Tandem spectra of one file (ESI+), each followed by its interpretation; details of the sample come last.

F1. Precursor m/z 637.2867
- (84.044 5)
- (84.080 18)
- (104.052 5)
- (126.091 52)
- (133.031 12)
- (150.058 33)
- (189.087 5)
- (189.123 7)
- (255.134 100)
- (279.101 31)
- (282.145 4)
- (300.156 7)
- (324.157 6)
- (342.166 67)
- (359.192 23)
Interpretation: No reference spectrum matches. No confident formula. By mass alone: 126.091 C7H12NO+, 84.080 C5H10N+, 84.044 C4H6NO+. Eluted at 1.7 min.

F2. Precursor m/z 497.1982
- (84.045 11) C4H6NO+
- (98.060 5) C5H8NO+
- (126.056 41) C6H8NO2+
- (138.056 100) C7H8NO2+
- (144.066 14) C6H10NO3+
- (168.066 17) C8H10NO3+
- (186.077 31)
- (204.088 50)
- (276.110 9)
Interpretation: Best ion formula, uncertain: C19H33N2O13+. Another ion of the same compound would help confirm this. Confidence 0.89. Eluted at 1.6 min.

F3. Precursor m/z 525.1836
- (84.081 8) C5H10N+
- (120.045 100) C7H6NO+
- (168.067 4)
- (181.061 5) C8H9N2O3+
- (213.124 4) C10H17N2O3+
- (214.073 14)
- (241.084 12) C13H11N3O2+•
- (269.079 4)
- (293.062 4) C9H13N2O9+
- (294.066 11)
- (295.062 24)
- (313.073 9)
- (343.116 9)
- (388.134 5) C15H22N3O9+
Interpretation: Tentatively Nc1ccc(C(=O)NC(CCC(=O)NC(CCC(=O)NC(CCC(=O)O)C(=O)O)C(=O)O)C(=O)O)cc1 (C22H28N4O11, [M+H]+). Confidence 0.66. Eluted at 1.7 min.
Candidates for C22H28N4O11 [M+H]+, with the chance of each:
Nc1ccc(C(=O)NC(CCC(=O)NC(CCC(=O)NC(CCC(=O)O)C(=O)O)C(=O)O)C(=O)O)cc1: 0.66
not listed: 0.34

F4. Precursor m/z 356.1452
- (70.065 100) C4H8N+
- (84.044 50) C4H6NO+
- (84.080 21) C5H10N+
- (85.028 9) C4H5O2+
- (102.055 16) C4H8NO2+
- (120.081 28) C8H10N+
- (126.055 4) C6H8NO2+
- (130.050 19) C5H8NO3+
- (134.060 22) C8H8NO+
- (135.063 19)
- (136.062 6)
- (148.061 17) C5H10NO4+
- (162.055 5) C9H8NO2+
- (163.058 15)
- (166.086 19) C9H12NO2+
- (180.066 11) C9H10NO3+
- (181.068 9)
- (181.097 35) C9H13N2O2+
- (196.059 6)
- (197.055 9) C8H9N2O4+
- (208.061 7) C10H10NO4+
- (209.062 5)
- (209.092 16) C10H13N2O3+
- (225.091 5)
- (230.971 4)
- (298.897 5)
Interpretation: Ion C15H22N3O7+, likely [M+H]+ of C15H21N3O7; structure open. Confidence 0.84. Eluted at 1.8 min.
Candidates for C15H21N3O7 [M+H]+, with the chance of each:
O=C(O)CCC(NC(=O)C1CCCN1C(=O)C1CCC(=O)N1)C(=O)O (in silico): 0.11
not listed: 0.89

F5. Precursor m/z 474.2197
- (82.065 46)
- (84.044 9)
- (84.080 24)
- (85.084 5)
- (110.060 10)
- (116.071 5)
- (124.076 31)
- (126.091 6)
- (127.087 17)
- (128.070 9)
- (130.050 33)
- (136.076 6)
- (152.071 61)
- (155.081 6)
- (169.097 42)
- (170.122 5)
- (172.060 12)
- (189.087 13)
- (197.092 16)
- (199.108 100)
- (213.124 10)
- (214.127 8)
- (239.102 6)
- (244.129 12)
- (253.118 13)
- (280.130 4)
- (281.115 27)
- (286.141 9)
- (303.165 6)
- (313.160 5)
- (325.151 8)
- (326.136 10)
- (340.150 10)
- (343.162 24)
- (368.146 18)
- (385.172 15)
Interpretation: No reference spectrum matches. Ranked ion formulas (unconfirmed): C19H32N5O9+ 0.21. By mass alone: 172.060 C7H10NO4+, 169.097 C8H13N2O2+, 155.081 C7H11N2O2+, 152.071 C8H10NO2+, 136.076 C8H10NO+, 130.050 C5H8NO3+, 128.070 C6H10NO2+, 127.087 C6H11N2O+, 126.091 C7H12NO+, 124.076 C7H10NO+, 110.060 C6H8NO+, 84.080 C5H10N+, 84.044 C4H6NO+, 82.065 C5H8N+. Eluted at 1.5 min.

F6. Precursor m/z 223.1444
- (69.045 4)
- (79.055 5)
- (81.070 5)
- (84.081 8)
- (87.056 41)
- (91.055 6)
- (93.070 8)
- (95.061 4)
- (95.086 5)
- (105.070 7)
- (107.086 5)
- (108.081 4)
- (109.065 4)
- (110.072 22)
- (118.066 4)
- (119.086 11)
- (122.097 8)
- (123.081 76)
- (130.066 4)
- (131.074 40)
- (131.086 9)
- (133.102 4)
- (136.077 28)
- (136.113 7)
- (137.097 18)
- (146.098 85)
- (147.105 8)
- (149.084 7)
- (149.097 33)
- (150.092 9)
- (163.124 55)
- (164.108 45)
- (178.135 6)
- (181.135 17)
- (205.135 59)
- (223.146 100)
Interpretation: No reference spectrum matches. No confident formula. Precursor loses C2H4O2 to 163.124. By mass alone: 109.065 C7H9O+, 108.081 C7H10N+, 105.070 C8H9+, 93.070 C7H9+, 91.055 C7H7+, 87.056 C3H7N2O+, 84.081 C5H10N+, 81.070 C6H9+, 79.055 C6H7+. Eluted at 1.5 min.

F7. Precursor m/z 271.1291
- (60.044 92) C2H6NO+
- (70.065 73) C4H8N+
- (80.049 45) C5H6N+
- (81.034 10) C5H5O+
- (81.045 14) C4H5N2+
- (81.070 9) C6H9+
- (82.065 35) C5H8N+
- (83.049 11) C5H7O+
- (84.044 16) C4H6NO+
- (84.081 77) C5H10N+
- (85.028 13) C4H5O2+
- (98.060 11) C5H8NO+
- (106.065 15) C7H8N+
- (107.049 32) C7H7O+
- (108.044 14) C6H6NO+
- (108.081 8) C7H10N+
- (109.065 25) C7H9O+
- (110.060 83) C6H8NO+
- (123.055 13) C6H7N2O+
- (124.076 37) C7H10NO+
- (124.087 11)
- (125.060 11) C7H9O2+
- (126.055 53) C6H8NO2+
- (126.091 56) C7H12NO+
- (128.071 17) C6H10NO2+
- (134.060 26) C8H8NO+
- (135.044 14) C8H7O2+
- (152.071 100) C8H10NO2+
- (153.055 98) C8H9O3+
- (169.097 8) C8H13N2O2+
- (170.081 31) C8H12NO3+
- (193.097 13) C10H13N2O2+ loss of C2H6O3
- (194.081 26) C10H12NO3+ loss of C2H7NO2
- (211.108 10) C10H15N2O3+ loss of C2H4O2
- (212.092 10) C10H14NO4+ loss of C2H5NO
- (271.129 15) C12H19N2O5+ precursor
Interpretation: Best ion formula, uncertain: C12H19N2O5+. Another ion of the same compound would help confirm this. Confidence 0.86. Eluted at 1.6 min.

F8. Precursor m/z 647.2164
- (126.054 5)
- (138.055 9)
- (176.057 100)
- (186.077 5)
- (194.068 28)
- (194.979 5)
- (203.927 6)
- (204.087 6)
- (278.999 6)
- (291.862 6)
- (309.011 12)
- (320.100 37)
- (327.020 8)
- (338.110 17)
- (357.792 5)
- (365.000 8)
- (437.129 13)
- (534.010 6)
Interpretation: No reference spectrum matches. No confident formula. By mass alone: 138.055 C7H8NO2+, 126.054 C6H8NO2+. Eluted at 1.2 min.

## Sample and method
Organism: Amycolatopsis japonicum
Acquired on: Orbitrap ID-X
Preparation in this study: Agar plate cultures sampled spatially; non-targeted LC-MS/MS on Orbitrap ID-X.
Genotype: EDDS gene deletion mutant
Setting: agar plate
Dataset: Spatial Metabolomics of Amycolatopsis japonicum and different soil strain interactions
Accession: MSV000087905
